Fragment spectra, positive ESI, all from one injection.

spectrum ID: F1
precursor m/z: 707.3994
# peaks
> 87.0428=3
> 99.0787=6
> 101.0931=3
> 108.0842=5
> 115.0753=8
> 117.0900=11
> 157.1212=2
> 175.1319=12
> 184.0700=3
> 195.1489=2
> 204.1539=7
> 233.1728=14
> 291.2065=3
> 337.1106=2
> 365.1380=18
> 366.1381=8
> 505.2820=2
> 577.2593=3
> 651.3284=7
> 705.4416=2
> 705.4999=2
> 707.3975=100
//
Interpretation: By mass alone: 115.0753 C6H11O2+. tR 8.3 min.

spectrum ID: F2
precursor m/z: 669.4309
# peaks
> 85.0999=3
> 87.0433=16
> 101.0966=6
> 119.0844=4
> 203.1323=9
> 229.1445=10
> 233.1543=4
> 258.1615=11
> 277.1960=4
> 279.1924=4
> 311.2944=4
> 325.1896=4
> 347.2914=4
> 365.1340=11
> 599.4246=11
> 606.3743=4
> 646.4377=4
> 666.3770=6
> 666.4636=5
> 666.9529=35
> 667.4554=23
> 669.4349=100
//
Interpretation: By mass alone: 119.0844 C9H11+, 101.0966 C6H13O+, 87.0433 C4H7O2+. tR 8.3 min.

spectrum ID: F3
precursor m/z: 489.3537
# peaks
> 129.0506=4
> 133.0997=4
> 143.0818=5
> 161.0954=13 "C11H13O+"
> 161.1323=4 "C12H17+"
> 181.0896=5
> 186.0728=4
> 229.1589=4 "C16H21O+"
> 233.0881=8
> 233.1154=66 "C12H18NaO3+"
> 234.1156=11
> 235.1353=11
> 236.2515=5
> 411.3594=7 "C27H48NaO+ (loss of CH2O4)"
> 429.2342=4
> 473.3198=5
> 486.3538=10
> 487.3059=5
> 487.3736=26
> 487.4520=6
> 487.5185=9
> 489.3555=100 "precursor"
//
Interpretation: C28H50NaO5+; most likely C28H50O5 as [M+Na]+. No structure assigned. A better scan would help confirm this. Confidence 0.78. tR 8.3 min.

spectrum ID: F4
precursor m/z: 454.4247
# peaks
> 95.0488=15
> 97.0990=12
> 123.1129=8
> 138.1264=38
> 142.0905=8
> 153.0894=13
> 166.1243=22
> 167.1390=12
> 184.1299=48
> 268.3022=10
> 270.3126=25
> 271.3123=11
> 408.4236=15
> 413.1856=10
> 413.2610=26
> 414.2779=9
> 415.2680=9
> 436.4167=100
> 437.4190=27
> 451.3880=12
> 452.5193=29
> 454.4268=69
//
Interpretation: Best ion formula, uncertain: C28H56NO3+. tR 8.3 min.

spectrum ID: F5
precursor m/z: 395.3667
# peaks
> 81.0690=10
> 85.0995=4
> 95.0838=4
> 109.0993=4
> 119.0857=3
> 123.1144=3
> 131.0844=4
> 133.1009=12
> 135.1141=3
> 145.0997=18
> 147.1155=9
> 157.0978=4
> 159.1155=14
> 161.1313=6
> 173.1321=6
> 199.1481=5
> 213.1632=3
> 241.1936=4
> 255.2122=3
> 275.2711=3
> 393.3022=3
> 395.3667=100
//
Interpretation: Ion formula C29H47+; adduct and structure open. A better scan would help confirm this. tR 8.3 min.

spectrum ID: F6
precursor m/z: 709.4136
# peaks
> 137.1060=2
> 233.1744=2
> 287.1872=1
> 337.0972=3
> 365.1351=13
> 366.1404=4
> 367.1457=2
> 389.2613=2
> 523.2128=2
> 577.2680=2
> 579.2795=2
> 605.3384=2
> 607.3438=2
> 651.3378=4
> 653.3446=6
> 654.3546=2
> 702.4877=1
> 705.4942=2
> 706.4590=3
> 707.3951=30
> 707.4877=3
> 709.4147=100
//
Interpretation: Candidate ion formulas, none certain: C31H66O15P+ 0.15. tR 8.4 min.

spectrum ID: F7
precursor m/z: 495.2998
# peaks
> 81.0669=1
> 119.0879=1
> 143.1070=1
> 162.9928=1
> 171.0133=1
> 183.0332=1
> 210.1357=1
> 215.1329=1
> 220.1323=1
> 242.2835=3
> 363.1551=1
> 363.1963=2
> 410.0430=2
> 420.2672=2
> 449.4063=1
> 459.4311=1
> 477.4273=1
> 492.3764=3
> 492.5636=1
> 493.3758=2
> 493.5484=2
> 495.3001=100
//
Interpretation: Ion formula C29H45NaO3P+; adduct and structure open. This ion alone may not settle the call. tR 8.4 min.

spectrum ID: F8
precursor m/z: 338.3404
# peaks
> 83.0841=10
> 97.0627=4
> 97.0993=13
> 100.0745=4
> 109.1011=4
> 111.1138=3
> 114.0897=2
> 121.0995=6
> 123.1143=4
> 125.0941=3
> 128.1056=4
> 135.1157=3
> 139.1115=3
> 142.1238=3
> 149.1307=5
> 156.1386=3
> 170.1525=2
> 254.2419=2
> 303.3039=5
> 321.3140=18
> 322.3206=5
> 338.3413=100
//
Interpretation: Ion formula C22H44NO+; adduct and structure open. A better scan would help confirm this. tR 8.4 min.

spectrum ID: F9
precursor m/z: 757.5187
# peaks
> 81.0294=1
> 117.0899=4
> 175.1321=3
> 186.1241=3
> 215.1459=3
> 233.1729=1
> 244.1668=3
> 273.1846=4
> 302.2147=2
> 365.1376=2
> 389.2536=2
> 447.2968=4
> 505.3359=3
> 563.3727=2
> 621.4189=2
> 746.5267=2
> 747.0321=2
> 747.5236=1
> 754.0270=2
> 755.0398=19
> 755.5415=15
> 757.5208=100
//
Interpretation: Best ion formula, uncertain: C41H75NO9P+. The selected precursor is its M+1 isotope peak. tR 8.4 min.

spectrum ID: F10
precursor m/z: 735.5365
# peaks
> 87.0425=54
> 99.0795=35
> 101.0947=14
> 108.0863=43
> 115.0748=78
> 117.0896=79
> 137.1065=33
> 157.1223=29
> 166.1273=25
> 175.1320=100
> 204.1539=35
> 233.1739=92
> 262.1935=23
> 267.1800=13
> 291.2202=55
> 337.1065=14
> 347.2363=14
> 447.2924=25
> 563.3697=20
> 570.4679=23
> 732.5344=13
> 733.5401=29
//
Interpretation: By mass alone: 157.1223 C9H17O2+, 137.1065 C8H13N2+. tR 8.4 min.

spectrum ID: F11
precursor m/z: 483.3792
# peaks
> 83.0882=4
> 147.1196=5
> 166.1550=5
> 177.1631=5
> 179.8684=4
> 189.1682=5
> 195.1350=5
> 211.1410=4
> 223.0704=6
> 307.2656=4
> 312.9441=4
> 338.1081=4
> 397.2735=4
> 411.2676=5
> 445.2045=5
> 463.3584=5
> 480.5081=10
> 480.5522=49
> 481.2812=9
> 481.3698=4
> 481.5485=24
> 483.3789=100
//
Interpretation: Best ion formula, uncertain: C30H52NaO3+. This ion alone may not settle the call. tR 8.4 min.

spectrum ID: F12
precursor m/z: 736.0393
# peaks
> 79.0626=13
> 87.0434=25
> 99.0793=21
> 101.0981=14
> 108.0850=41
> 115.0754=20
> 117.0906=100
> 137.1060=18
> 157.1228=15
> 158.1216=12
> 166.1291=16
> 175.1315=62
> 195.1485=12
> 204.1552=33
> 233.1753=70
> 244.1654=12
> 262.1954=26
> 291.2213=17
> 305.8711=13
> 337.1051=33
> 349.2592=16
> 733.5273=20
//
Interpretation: By mass alone: 157.1228 C9H17O2+, 115.0754 C6H11O2+, 87.0434 C4H7O2+. tR 8.5 min.

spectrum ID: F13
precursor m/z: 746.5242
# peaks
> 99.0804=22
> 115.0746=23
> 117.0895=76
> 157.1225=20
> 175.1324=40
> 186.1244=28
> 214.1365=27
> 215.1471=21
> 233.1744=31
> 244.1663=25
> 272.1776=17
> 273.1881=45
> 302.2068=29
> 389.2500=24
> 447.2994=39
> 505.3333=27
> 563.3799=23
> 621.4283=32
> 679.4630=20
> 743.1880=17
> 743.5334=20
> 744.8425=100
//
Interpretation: By mass alone: 157.1225 C9H17O2+. tR 8.5 min.

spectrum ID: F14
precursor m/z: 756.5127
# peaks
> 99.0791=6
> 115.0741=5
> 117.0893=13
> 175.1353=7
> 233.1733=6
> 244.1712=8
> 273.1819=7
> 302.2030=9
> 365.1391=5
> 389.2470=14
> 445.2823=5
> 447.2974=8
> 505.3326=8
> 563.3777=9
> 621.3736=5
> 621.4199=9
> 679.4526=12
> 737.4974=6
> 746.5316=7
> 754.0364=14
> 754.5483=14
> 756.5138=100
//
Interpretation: Best ion formula, uncertain: C41H75NO9P+. A better scan would help confirm this. tR 8.5 min.

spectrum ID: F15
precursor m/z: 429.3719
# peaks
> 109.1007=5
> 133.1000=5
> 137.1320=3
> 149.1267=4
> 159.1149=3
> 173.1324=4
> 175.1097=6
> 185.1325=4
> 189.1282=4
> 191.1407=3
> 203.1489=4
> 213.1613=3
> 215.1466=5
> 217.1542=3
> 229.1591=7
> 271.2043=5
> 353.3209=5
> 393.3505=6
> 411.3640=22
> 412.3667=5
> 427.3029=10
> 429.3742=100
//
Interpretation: Best ion formula, uncertain: C29H49O2+. tR 8.5 min.

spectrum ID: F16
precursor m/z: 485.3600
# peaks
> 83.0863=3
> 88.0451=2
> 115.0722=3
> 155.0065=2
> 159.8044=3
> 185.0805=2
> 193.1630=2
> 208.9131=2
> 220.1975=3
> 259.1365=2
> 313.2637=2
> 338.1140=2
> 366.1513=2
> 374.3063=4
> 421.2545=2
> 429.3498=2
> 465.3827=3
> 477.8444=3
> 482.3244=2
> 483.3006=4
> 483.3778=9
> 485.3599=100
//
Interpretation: Best ion formula, uncertain: C29H50NaO4+. This ion alone may not settle the call. tR 8.5 min.

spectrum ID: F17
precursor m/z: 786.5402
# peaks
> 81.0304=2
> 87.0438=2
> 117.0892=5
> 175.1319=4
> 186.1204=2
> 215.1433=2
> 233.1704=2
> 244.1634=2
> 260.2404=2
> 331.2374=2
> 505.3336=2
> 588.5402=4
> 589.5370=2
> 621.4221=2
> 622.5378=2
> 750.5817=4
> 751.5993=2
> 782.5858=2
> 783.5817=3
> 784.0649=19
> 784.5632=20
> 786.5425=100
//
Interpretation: Best ion formula, uncertain: C46H77NO7P+. A better scan would help confirm this. tR 8.6 min.

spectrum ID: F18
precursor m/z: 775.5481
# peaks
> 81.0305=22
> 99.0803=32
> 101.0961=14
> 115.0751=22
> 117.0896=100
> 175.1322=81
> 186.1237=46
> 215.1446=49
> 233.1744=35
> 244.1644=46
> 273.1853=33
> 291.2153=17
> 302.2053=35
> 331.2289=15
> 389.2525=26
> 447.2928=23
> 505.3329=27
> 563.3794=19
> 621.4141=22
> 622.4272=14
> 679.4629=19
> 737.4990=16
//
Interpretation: By mass alone: 101.0961 C6H13O+. tR 8.6 min.

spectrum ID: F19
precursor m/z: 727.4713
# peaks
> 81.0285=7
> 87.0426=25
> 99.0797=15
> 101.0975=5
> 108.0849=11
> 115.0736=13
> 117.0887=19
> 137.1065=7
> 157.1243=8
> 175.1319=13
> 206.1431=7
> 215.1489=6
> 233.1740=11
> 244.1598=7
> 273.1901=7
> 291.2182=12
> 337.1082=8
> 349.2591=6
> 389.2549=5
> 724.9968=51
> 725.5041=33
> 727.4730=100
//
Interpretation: By mass alone: 137.1065 C8H13N2+. tR 8.6 min.

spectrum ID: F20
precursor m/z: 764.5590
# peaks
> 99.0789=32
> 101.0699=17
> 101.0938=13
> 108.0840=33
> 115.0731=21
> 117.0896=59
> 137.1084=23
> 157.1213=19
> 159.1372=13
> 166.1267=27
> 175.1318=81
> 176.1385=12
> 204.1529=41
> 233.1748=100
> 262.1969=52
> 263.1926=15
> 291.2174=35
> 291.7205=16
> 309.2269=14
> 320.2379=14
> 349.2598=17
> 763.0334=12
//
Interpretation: Best ion formula, uncertain: C44H79NO7P+. A better scan would help confirm this. tR 8.6 min.

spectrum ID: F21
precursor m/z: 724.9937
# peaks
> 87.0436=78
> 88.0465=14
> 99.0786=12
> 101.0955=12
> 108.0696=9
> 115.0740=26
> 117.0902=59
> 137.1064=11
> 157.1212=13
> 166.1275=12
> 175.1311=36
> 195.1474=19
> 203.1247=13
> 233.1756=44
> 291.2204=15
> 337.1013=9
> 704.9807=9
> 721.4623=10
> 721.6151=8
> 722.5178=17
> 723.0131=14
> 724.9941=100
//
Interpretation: By mass alone: 137.1064 C8H13N2+, 87.0436 C4H7O2+. tR 8.6 min.

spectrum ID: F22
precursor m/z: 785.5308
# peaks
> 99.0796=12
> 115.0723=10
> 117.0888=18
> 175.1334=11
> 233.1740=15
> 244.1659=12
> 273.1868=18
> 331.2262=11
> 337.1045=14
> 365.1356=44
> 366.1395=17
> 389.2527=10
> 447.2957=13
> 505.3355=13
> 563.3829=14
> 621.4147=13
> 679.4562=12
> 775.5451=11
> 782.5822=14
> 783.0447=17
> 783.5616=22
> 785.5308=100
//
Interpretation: Not annotated. tR 8.7 min.

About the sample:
Organism: Homo sapiens
Instrument: maXis
Preparation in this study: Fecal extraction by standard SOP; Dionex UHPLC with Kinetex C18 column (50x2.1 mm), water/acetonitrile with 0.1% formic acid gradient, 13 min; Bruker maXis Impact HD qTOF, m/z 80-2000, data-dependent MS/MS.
Run details: material: feces
Study: Danone fermentation study
